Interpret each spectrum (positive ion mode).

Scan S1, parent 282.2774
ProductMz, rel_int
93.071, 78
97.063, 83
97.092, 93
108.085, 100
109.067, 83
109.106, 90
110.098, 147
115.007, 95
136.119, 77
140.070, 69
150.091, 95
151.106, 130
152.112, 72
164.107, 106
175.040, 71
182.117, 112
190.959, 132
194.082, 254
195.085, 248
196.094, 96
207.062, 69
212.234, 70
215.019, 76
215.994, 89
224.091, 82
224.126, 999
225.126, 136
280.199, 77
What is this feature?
Tentative composition C18H36NO+. Some main peaks are unassigned, so the spectrum may be mixed. Retention time: 6.6 min.

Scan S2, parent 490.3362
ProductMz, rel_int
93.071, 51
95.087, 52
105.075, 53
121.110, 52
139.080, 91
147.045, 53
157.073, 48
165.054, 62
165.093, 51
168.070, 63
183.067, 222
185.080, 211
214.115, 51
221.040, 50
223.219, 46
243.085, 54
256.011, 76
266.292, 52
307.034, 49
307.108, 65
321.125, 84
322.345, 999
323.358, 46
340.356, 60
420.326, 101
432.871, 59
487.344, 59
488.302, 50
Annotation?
Formula candidates: C25H48NO8+ (score 0.34, explains 43%). Retention time: 8.4 min.

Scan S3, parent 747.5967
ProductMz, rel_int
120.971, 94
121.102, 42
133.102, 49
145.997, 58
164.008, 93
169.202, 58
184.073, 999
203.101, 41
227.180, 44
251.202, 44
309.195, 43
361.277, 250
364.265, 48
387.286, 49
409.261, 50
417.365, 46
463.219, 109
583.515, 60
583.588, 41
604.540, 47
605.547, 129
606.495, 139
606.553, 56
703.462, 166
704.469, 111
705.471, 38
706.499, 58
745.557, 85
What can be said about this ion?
Likely the lipid SM 36:1;O3 (C41H83N2O7P, [M+H]+). Estimated probability 0.72. Retention time: 12.6 min.
Peak formulas, by exact mass: m/z 604.540 C35H75NO4P+ | m/z 309.195 C20H25N2O+ | m/z 227.180 C17H23+ | m/z 203.101 C8H15N2O4+ | m/z 184.073 C5H15NO4P+

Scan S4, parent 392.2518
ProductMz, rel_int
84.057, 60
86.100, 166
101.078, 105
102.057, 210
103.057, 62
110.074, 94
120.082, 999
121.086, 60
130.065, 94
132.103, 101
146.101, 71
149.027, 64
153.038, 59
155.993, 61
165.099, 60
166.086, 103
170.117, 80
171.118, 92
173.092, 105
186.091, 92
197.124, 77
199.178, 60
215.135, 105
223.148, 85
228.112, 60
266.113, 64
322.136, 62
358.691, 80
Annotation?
C21H34N3O4+; most likely C21H33N3O4 as [M+H]+. No structure assigned. Retention time: 4.1 min.

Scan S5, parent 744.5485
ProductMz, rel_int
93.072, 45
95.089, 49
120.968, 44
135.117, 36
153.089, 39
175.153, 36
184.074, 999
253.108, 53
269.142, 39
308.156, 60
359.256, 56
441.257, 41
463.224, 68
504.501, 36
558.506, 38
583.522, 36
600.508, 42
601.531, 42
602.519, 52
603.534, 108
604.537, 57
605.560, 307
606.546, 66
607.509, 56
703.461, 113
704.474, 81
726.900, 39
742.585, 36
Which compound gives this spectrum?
Tentative composition C41H79NO8P+. Class: Glycerophospholipids. Estimated probability 0.75. Retention time: 11.1 min.
Peak formulas, by exact mass: m/z 606.546 C38H72NO4+ | m/z 603.534 C39H71O4+ | m/z 601.531 C36H74O4P+ | m/z 600.508 C35H71NO4P+ | m/z 359.256 C23H35O3+ | m/z 253.108 C13H17O5+ | m/z 184.074 C5H15NO4P+ | m/z 120.968 C2H2O4P+

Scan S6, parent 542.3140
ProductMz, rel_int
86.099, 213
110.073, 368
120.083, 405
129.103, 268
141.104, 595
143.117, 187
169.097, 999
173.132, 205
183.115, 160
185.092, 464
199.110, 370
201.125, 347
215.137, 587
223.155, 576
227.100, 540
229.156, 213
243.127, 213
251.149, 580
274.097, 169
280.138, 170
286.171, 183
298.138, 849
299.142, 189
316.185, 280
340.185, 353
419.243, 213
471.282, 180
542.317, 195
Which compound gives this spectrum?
C25H44N5O8+; most likely C25H43N5O8 as [M+H]+. No structure assigned. A better scan would help confirm this. Estimated probability 0.73. Retention time: 3.6 min.
Peak formulas, by exact mass: m/z 542.317 precursor | m/z 340.185 C16H26N3O5+ | m/z 316.185 C14H26N3O5+ | m/z 298.138 C13H20N3O5+ | m/z 286.171 C8H24N5O6+ | m/z 229.156 C14H19N3+• | m/z 223.155 C11H19N4O+ | m/z 215.137 C10H19N2O3+ | m/z 201.125 C12H15N3+• | m/z 199.110 C12H13N3+• | m/z 185.092 C8H13N2O3+ | m/z 173.132 C13H17+ | m/z 169.097 C8H13N2O2+ | m/z 143.117 C7H15N2O+ | m/z 129.103 C6H13N2O+

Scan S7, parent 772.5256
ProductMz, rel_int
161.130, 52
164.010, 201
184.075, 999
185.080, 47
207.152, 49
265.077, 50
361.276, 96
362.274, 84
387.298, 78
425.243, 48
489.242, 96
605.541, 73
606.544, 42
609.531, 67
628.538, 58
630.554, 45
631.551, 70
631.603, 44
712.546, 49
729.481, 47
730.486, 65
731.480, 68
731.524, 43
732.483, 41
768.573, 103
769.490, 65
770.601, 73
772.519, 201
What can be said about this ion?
Tentative composition C45H75NO7P+. Class: Glycerophospholipids. Estimated probability 0.58. Retention time: 11.9 min.
Peak formulas, by exact mass: m/z 772.519 precursor | m/z 729.481 C43H70O7P+ (C2H5N lost) | m/z 425.243 C23H38O5P+ | m/z 184.075 C12H10NO+ | m/z 164.010 C4H7NO4P+

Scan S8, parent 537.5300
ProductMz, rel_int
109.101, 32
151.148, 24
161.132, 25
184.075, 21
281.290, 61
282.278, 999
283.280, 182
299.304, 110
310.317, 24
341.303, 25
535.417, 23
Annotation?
[M+H]+ of C34H68N2O2; a weak lead is N-[2-(hexadecanoylamino)ethyl]hexadecanamide, CCCCCCCCCCCCCCCC(=O)NCCNC(=O)CCCCCCCCCCCCCCC or something close to it. Class: Fatty Acyls. Estimated probability 0.67. Retention time: 10.1 min.
Possible structures for C34H68N2O2 [M+H]+ (probability): N-[2-(hexadecanoylamino)ethyl]hexadecanamide, CCCCCCCCCCCCCCCC(=O)NCCNC(=O)CCCCCCCCCCCCCCC (0.67) | not listed (0.33)
Peak formulas, by exact mass: m/z 299.304 C18H39N2O+ | m/z 282.278 C18H36NO+

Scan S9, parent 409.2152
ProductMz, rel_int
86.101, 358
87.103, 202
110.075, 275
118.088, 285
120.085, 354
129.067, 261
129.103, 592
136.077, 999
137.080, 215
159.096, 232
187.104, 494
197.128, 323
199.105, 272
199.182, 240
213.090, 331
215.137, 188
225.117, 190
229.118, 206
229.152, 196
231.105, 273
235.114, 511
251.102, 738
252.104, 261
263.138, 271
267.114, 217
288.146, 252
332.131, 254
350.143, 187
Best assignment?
Losses from the precursor: C3H9N to 350.143, C6H12O6 to 229.152. Retention time: 3.1 min.

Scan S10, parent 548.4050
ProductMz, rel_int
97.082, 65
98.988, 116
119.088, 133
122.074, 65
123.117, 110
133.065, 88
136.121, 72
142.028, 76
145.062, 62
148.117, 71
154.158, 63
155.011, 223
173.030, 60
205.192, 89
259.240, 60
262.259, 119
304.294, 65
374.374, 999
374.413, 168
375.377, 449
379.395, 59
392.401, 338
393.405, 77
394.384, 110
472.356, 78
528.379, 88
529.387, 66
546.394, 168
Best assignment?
Low-mass fragments fit 154.158 C10H20N+, 123.117 C9H15+. Retention time: 8.6 min.

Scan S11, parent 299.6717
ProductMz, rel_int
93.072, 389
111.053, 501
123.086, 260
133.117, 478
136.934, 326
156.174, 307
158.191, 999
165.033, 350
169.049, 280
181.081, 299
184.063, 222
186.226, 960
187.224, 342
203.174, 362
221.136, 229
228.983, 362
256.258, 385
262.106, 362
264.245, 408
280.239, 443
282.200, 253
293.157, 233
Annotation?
Unassigned. Retention time: 7.4 min.

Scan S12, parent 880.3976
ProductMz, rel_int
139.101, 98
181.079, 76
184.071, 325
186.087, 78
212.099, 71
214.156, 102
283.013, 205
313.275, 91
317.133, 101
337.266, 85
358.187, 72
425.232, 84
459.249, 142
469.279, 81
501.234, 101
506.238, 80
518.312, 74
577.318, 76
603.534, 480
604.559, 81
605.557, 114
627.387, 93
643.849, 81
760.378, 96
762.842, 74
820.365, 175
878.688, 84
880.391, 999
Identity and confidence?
No annotation. Retention time: 6.6 min.

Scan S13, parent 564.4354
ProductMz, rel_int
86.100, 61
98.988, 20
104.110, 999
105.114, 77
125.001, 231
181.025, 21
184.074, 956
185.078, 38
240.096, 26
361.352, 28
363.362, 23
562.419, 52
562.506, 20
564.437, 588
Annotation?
Tentative composition C30H63NO6P+. A better scan would help confirm this. Estimated probability 0.80. Retention time: 8.5 min.
Peak formulas, by exact mass: m/z 564.437 precursor | m/z 184.074 C5H15NO4P+

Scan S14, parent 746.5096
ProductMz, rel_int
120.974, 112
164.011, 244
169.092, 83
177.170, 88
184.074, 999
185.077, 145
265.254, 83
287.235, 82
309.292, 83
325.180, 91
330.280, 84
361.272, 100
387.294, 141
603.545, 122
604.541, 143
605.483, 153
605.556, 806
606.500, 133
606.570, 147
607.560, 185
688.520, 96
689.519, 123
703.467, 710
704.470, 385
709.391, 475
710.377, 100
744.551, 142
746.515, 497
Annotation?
Tentative composition C41H74NNaO7P+. This ion alone may not settle the call. Estimated probability 0.78. Retention time: 11.6 min.
Peak formulas, by exact mass: m/z 746.515 precursor | m/z 704.470 C39H70NaO7P+• | m/z 703.467 C39H69NaO7P+ (C2H5N lost) | m/z 604.541 C40H71NNaO+ | m/z 330.280 C22H36NO+ | m/z 325.180 C21H25O3+ | m/z 184.074 C12H10NO+

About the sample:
Organism: Homo sapiens
Mass spectrometer: maXis
Method: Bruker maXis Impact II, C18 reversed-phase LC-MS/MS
Material: sputum
Extract: ethyl acetate and methanol
Clinical group: cystic fibrosis
Dataset: Longitudinal CF Sputum Samples
Keywords: Cystic Fibrosis
Accession: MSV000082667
